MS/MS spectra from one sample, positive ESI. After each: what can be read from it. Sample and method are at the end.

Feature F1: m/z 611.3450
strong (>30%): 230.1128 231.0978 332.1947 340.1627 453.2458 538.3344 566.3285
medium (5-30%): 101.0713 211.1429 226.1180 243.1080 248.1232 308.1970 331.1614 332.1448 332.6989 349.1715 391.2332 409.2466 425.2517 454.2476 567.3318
Small ions: 101.0713 C4H9N2O+. Observed at 4.0 min.

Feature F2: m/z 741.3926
strong (>30%): 230.1132 484.2909 512.2859 741.3926 [C36H53N8O9+ (precursor)]
medium (5-30%): 155.0809 [C7H11N2O2+] 183.1481 [C10H19N2O+] 217.1328 [C13H17N2O+] 245.1286 [C14H17N2O2+] 252.1344 [C12H18N3O3+] 302.1497 [C16H20N3O3+] 337.2235 [C17H29N4O3+] 365.2189 366.2212 399.2027 485.2930 513.2898 594.3255
weak (<5%): 231.1167 240.1700 [C12H22N3O2+] 338.2238 497.2708 595.3264
Tentatively CCC(C)C(NC(=O)C1CCCN1C(=O)CNC(=O)C1CCCN1C(=O)C(N)Cc1ccccc1)C(=O)N1CCCC1C(=O)NC(CC(N)=O)C(=O)O or a related isomer (C36H52N8O9, [M+H]+). Estimated probability 0.55. Observed at 4.0 min.
Chance of each structure for C36H52N8O9 [M+H]+: 0.55 CCC(C)C(NC(=O)C1CCCN1C(=O)CNC(=O)C1CCCN1C(=O)C(N)Cc1ccccc1)C(=O)N1CCCC1C(=O)NC(CC(N)=O)C(=O)O; 0.03 CC(C)CC(NC(=O)C1CCCN1C(=O)CNC(=O)C1CCCN1C(=O)C(N)Cc1ccccc1)C(=O)N1CCCC1C(=O)NC(CC(N)=O)C(=O)O (in silico); 0.42 none of these

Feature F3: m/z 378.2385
strong (>30%): 86.0964 [C5H12N+] 115.0857 [C5H11N2O+] 120.0793 132.1013 [C6H14NO2+] 143.1171 [C7H15N2O+] 185.1636 [C10H21N2O+] 198.1233 [C9H16N3O2+] 226.1173 [C10H16N3O3+] 229.1537 [C11H21N2O3+] 355.1600
medium (5-30%): 70.0659 [C4H8N+] 72.0812 [C4H10N+] 102.0536 [C4H8NO2+] 110.0704 [C5H8N3+] 136.0760 [C8H10NO+] 144.1185 166.0874 212.1010 [C9H14N3O3+] 227.1219 230.1128 [C9H16N3O4+] 241.0835 258.1078
Ion formula probably C20H32N3O4+. Estimated probability 0.83. Observed at 4.0 min.
Chance of each structure for C20H31N3O4 [M+H]+: 0.09 Val-Ile-Phe, CCC(C)C(NC(=O)C(N)C(C)C)C(=O)NC(Cc1ccccc1)C(=O)O; 0.07 Ile-Val-Phe, CCC(C)C(N)C(=O)NC(C(=O)NC(Cc1ccccc1)C(=O)O)C(C)C; 0.06 Leu-Val-Phe, CC(C)CC(N)C(=O)NC(C(=O)NC(Cc1ccccc1)C(=O)O)C(C)C; 0.04 Val-Leu-Phe, CC(C)CC(NC(=O)C(N)C(C)C)C(=O)NC(Cc1ccccc1)C(=O)O; 0.74 none of these

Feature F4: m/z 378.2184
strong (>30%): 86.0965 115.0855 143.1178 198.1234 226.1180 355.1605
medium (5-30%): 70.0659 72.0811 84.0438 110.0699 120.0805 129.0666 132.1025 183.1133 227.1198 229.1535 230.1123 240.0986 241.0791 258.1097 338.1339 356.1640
Small ions: 143.1178 C7H15N2O+, 132.1025 C6H14NO2+, 120.0805 C8H10N+, 115.0855 C5H11N2O+, 86.0965 C5H12N+, 84.0438 C4H6NO+, 72.0811 C4H10N+, 70.0659 C4H8N+. Observed at 4.0 min.

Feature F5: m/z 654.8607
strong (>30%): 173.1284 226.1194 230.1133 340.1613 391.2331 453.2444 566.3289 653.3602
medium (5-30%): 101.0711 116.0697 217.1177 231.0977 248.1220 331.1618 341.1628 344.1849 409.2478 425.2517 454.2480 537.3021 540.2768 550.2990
Small ions: 116.0697 C5H10NO2+, 101.0711 C4H9N2O+. Observed at 4.0 min.

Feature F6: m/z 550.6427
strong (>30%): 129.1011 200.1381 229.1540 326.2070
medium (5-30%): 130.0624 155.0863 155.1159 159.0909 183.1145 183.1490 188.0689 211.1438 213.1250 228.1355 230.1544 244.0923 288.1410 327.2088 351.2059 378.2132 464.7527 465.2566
Small ions: 159.0909 C10H11N2+. Observed at 4.1 min.

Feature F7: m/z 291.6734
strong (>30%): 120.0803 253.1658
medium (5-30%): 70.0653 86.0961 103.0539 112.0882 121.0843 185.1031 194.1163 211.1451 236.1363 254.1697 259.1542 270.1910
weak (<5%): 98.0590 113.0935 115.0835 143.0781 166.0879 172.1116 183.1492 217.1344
Small ions: 86.0961 C5H12N+, 70.0653 C4H8N+. Observed at 4.1 min.

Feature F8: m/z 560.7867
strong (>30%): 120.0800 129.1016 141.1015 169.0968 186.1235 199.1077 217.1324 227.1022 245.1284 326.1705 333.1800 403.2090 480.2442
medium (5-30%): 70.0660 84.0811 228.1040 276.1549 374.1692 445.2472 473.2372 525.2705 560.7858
Small ions: 120.0800 C8H10N+, 84.0811 C5H10N+. Observed at 4.1 min.

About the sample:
Source given for the study: food fermentation metagenome
MS platform: maXis
Preparation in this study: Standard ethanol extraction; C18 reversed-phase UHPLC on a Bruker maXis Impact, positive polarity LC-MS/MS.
Run details: method: C18 RP-UHPLC, positive, maXis Impact; food category: Cheese_cow_hard; material: cheddar cheese; extract: ethanol
Data set: GFOP - Food - Plate7 cheese
